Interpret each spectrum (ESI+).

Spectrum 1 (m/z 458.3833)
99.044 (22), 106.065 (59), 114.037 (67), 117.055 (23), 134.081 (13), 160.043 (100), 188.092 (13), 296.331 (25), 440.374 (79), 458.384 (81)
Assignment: Best ion formula, uncertain: C26H52NO5+. Another ion of the same compound would help confirm this. Elutes at 10.7 min.

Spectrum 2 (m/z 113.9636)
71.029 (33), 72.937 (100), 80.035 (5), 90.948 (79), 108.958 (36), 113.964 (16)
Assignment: Reads as iron adduct ion (FeC2H4NO+). Elutes at 10.8 min.

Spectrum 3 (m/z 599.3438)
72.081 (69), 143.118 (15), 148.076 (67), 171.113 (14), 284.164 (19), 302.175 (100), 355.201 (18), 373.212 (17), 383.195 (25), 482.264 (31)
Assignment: Assigned ions: 302.175 C18H24NO3+, 72.081 C4H10N+. Best ion formula, uncertain: C32H47N4O7+. Elutes at 10.8 min.

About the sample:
Organism or sample type: Penicillium
MS platform: Q Exactive
Extract: methanol-water (1:1)
Time: 1 month
Material: fungal Mycelia
Method: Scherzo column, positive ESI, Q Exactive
Data set: Tomato Endophyte Positive Mode
Repository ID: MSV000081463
